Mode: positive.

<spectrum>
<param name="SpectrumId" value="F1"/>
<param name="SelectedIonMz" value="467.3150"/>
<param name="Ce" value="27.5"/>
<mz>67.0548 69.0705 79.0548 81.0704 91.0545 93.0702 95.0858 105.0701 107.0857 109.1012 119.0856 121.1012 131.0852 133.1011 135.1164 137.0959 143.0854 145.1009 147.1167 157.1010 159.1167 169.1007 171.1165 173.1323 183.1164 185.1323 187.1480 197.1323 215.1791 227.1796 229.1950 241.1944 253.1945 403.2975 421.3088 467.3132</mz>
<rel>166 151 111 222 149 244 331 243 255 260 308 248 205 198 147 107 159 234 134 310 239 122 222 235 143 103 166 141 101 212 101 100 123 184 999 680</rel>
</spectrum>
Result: Assigned ions: 157.1010 C12H13+, 119.0856 C9H11+, 109.1012 C8H13+, 95.0858 C7H11+. Composition C30H43O4+; not identified further. Confidence 1.00.

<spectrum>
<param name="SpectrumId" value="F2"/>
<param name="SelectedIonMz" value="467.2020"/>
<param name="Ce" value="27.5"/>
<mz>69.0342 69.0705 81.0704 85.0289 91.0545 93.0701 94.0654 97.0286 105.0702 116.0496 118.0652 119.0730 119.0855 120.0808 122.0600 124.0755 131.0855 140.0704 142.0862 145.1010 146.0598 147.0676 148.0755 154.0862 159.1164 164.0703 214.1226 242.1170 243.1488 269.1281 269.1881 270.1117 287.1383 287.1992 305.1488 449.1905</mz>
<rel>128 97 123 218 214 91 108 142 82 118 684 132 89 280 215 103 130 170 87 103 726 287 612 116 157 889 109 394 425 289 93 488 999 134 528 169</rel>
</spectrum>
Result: Neutral losses: C6H10O5 to 305.1488, C6H12O6 to 287.1383. Assigned ions: 287.1383 C16H19N2O3+, 164.0703 C9H10NO2+, 146.0598 C9H8NO+. Tentative composition C22H31N2O9+. Confidence 0.77.

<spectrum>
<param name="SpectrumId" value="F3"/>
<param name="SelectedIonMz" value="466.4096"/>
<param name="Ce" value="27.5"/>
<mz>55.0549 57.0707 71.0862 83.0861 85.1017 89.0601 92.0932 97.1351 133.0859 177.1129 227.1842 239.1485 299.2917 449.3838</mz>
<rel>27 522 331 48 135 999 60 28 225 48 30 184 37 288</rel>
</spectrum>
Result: Neutral losses: NH3 to 449.3838. Assigned ions: 449.3838 C25H53O6+, 239.1485 C10H23O6+, 85.1017 C6H13+, 83.0861 C6H11+, 71.0862 C5H11+, 57.0707 C4H9+. Tentatively CCCCCCCCCCCCCCCOCCOCCOCCOCCOCCO or a related isomer (C25H52O6, [M+NH4]+). Confidence 0.57.
Structure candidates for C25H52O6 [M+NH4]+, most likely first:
CCCCCCCCCCCCCCCOCCOCCOCCOCCOCCO (0.57)
not listed (0.43)

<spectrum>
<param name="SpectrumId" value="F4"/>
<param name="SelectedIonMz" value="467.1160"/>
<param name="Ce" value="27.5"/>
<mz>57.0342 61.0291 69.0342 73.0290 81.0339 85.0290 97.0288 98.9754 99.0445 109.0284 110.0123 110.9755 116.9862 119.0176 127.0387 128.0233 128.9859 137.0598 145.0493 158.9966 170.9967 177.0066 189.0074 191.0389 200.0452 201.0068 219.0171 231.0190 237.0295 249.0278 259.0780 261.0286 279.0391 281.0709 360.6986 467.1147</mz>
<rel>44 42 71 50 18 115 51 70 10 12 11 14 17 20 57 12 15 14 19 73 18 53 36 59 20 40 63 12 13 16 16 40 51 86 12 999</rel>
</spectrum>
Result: Fragments with one fitting formula: 127.0387 C6H7O3+, 97.0288 C5H5O2+, 85.0290 C4H5O2+. Formula: undetermined. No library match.

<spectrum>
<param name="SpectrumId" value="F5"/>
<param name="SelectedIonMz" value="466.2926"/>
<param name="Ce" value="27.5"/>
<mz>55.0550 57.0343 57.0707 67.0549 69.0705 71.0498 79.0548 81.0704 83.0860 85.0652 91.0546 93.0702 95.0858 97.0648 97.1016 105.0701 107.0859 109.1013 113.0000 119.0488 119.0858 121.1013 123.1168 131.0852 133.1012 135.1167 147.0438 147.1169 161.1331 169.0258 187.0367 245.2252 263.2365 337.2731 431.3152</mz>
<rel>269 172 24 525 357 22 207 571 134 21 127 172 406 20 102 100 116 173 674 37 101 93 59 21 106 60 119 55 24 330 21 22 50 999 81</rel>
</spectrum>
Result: Tentatively CCCCCC=CCC=CCCCCCCCC(=O)OCC(O)COP(=O)(O)OC or a related isomer (C22H41O7P, [M+NH4]+). Confidence 0.57.
Structure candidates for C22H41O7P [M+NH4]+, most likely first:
CCCCCC=CCC=CCCCCCCCC(=O)OCC(O)COP(=O)(O)OC (0.57)
not listed (0.43)

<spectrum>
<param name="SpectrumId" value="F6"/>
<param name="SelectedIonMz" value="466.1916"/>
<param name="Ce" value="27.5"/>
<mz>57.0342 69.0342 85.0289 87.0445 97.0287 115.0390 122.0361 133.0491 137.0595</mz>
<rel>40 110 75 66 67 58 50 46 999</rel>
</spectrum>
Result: Assigned ions: 137.0595 C8H9O2+, 115.0390 C5H7O3+, 97.0287 C5H5O2+, 87.0445 C4H7O2+, 85.0289 C4H5O2+, 69.0342 C4H5O+. Tentatively COc1cc(CO)ccc1OC1OC(COC2OCC(O)(CO)C2O)C(O)C(O)C1O or a related isomer (C19H28O12, [M+NH4]+). Confidence 0.50.

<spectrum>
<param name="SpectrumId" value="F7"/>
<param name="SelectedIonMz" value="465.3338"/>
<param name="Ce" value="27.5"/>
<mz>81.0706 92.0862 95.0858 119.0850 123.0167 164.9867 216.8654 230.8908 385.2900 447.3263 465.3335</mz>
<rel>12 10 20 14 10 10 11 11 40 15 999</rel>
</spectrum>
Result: Peaks explained: 119.0850 C9H11+, 95.0858 C7H11+, 81.0706 C6H9+. Ion C29H46NaO3+, likely [M+Na]+ of C29H46O3; structure open.

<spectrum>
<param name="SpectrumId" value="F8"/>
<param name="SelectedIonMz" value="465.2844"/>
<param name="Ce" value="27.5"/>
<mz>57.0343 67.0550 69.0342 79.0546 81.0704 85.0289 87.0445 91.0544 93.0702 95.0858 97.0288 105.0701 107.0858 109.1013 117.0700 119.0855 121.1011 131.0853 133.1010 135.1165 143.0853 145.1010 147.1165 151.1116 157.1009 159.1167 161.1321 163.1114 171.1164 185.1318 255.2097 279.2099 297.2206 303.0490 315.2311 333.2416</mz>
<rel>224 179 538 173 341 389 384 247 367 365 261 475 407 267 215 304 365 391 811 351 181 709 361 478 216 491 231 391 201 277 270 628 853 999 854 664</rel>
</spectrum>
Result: Neutral losses: C5H8O4 to 333.2416. Assigned ions: 315.2311 C21H31O2+, 297.2206 C21H29O+. Composition C26H41O7+; not identified further. Confidence 0.99.

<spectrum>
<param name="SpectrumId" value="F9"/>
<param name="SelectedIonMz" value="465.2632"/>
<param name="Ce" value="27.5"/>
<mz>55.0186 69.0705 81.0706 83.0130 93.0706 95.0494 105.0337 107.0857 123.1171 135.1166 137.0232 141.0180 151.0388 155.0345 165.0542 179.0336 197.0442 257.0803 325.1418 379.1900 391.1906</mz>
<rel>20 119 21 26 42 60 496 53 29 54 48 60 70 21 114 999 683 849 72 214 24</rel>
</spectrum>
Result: Peaks explained: 257.0803 C15H13O4+, 197.0442 C9H9O5+, 179.0336 C9H7O4+, 105.0337 C7H5O+. Ion C29H37O5+, likely [M+H]+ of C29H36O5; structure open. Confidence 0.75.

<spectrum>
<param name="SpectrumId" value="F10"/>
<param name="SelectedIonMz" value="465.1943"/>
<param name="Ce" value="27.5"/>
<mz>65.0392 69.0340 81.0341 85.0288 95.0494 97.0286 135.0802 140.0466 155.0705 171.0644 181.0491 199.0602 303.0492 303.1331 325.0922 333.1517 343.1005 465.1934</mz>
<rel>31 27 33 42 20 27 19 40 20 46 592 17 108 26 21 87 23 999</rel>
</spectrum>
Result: Neutral losses: C5H8O4 to 333.1517. Fragments with one fitting formula: 85.0288 C4H5O2+, 81.0341 C5H5O+. Formula: undetermined. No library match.

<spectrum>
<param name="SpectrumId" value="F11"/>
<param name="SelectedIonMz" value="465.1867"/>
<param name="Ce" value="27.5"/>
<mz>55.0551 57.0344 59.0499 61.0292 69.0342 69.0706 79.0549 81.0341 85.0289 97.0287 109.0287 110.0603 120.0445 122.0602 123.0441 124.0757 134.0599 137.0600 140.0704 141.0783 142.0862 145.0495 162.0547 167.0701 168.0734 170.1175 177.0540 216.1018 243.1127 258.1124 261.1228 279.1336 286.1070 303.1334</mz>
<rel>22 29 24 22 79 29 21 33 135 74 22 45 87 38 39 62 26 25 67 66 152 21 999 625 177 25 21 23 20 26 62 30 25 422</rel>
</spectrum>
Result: Neutral losses: C6H10O5 to 303.1334. Ranked ion formulas (unconfirmed): C22H29N2O9+, score 0.60. If right, neutral C22H28N2O9, [M+H]+. Under C22H29N2O9+: fragment formulas: 303.1334 C16H19N2O4+, 167.0701 C9H11O3+, 162.0547 C9H8NO2+. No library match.

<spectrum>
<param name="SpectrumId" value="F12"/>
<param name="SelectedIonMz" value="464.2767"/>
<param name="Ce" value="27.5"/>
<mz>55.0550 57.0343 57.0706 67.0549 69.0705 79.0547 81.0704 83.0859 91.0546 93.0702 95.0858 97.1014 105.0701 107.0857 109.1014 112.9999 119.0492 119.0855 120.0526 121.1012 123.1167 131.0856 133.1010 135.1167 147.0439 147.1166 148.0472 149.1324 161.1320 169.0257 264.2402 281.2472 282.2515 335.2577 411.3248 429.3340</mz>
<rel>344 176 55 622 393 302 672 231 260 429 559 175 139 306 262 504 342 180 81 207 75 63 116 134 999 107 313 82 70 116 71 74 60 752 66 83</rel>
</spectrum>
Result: Fragments with one fitting formula: 95.0858 C7H11+, 93.0702 C7H9+, 81.0704 C6H9+. Ranked ion formulas (unconfirmed): C22H43NO7P+, score 0.33. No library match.

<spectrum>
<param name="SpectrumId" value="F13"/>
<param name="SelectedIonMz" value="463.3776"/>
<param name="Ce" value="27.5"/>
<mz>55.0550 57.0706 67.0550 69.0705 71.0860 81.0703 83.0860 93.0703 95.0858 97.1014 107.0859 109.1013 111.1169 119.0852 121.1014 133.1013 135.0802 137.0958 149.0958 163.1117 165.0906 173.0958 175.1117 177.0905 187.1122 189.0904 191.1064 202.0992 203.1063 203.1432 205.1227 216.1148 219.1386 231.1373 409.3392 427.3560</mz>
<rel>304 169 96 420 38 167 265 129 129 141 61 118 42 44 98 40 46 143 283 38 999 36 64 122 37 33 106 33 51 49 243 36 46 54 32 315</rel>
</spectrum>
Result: Neutral losses: 2 H2O to 427.3560. Tentatively Cc1c(C)c2c(c(C)c1O)CCC(C)(CCCC(C)CCCC(C)(O)CCCC(C)(C)O)O2 or a related isomer (C29H50O4, [M+H]+). Confidence 0.51.
Structure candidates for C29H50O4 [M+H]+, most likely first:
Cc1c(C)c2c(c(C)c1O)CCC(C)(CCCC(C)CCCC(C)(O)CCCC(C)(C)O)O2 (0.15)
Cc1c(C)c2c(c(C)c1O)CCC(C)(CCCC(C)CC(O)CC(C)CCCC(C)(C)O)O2 (0.05)
not listed (0.80)

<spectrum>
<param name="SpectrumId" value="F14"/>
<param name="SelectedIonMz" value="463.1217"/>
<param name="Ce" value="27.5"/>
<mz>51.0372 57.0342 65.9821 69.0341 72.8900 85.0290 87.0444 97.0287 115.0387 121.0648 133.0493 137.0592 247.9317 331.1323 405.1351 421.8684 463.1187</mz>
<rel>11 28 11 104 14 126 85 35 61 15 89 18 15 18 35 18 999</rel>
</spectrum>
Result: Fragments with one fitting formula: 115.0387 C5H7O3+, 97.0287 C5H5O2+, 87.0444 C4H7O2+. Formula: undetermined. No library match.

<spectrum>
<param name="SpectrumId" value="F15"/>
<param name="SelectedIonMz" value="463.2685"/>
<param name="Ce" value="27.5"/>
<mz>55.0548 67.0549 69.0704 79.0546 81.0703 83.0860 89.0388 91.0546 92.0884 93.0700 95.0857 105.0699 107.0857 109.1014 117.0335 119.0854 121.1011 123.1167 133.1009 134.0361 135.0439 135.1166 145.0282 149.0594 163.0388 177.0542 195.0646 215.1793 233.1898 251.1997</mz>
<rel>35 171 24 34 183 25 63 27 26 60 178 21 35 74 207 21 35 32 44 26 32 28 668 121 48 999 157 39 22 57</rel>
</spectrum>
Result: Main product ions: 177.0542 C10H9O3+, 145.0282 C9H5O2+, 117.0335 C8H5O+, 81.0703 C6H9+. Tentative composition C26H39O7+. Confidence 0.81.

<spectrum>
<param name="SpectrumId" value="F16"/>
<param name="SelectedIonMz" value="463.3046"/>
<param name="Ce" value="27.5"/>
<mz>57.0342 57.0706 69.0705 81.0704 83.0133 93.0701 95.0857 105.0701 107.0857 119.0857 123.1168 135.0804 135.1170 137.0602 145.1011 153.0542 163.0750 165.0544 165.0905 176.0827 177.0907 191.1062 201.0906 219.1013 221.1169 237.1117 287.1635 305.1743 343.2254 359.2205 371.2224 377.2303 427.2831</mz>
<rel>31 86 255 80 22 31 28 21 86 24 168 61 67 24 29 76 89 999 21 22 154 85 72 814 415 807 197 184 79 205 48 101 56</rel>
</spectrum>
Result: Fragment formulas: 219.1013 C13H15O3+, 165.0544 C9H9O3+. Ion C27H43O6+, likely [M+H]+ of C27H42O6; structure open. Confidence 0.85.

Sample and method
Species named by the depositors: Crataegus pinnatifida
Instrument: Q Exactive
Dataset: Reference metabolome of Crataegus pinnatifida, several tissues, redundant spectra removed
